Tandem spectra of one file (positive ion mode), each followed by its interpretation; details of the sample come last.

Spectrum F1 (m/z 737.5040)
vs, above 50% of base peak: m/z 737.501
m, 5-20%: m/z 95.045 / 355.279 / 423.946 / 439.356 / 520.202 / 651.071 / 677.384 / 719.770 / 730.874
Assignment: Ion formula probably C36H74NaO13+. Another ion of the same compound would help confirm this. Eluted at 5.4 min.

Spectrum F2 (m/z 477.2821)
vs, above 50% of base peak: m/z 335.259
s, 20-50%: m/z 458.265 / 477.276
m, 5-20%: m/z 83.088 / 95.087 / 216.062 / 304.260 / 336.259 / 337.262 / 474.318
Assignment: Ion formula probably C25H42NaO7+. Estimated probability 0.52. Eluted at 5.4 min.
Peak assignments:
- 477.276 precursor
- 335.259 C21H35O3+ (loss of C4H7NaO4)
- 216.062 C9H12O6+•

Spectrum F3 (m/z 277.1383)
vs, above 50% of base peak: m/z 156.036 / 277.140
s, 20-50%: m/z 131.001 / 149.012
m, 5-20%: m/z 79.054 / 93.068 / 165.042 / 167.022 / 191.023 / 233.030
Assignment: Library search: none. No formula scored well. Fragments with one fitting formula: 79.054 C6H7+. Eluted at 5.5 min.

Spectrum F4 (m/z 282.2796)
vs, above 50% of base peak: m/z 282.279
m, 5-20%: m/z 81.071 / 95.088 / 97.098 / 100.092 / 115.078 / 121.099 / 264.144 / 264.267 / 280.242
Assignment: Ion formula C18H36NO+; adduct and structure open. This scan alone may not settle the call. Eluted at 5.5 min.

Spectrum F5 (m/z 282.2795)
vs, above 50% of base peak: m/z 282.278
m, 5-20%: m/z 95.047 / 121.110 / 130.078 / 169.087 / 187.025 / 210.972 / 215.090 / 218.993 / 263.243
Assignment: Ion formula C18H36NO+; adduct and structure open. This scan alone may not settle the call. Eluted at 5.4 min.

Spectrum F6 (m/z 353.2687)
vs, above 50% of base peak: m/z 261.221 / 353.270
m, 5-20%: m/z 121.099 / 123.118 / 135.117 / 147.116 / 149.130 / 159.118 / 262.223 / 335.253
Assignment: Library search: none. Formula candidates: C21H37O4+ 0.35. Fragments with one fitting formula: 135.117 C10H15+. Eluted at 5.6 min.

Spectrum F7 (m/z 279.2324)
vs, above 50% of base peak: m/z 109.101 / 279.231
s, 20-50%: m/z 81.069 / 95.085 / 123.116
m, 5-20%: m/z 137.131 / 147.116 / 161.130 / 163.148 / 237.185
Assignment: Likely the lipid FA 18:3 (C18H30O2, [M+H]+). Estimated probability 0.79. Eluted at 5.6 min.
Peak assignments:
- 279.231 precursor
- 237.185 C15H25O2+ (loss of C3H6)
- 163.148 C12H19+ (loss of C6H12O2)
- 147.116 C11H15+ (loss of C7H16O2)
- 123.116 C9H15+ (loss of C9H16O2)
- 109.101 C8H13+ (loss of C10H18O2)
- 95.085 C7H11+ (loss of C11H20O2)
- 81.069 C6H9+ (loss of C12H22O2)

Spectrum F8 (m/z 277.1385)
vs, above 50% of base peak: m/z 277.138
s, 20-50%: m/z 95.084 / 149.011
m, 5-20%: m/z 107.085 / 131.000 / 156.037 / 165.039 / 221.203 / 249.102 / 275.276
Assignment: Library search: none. No formula scored well. Eluted at 5.6 min.

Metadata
Organism or sample type: Homo sapiens
MS platform: impact
Material: feces
Clinical group: healthy
Method: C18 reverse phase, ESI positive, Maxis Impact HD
Time: day 24
Extract: ethanol-water (9:1)
Title: Malawi Legume Study
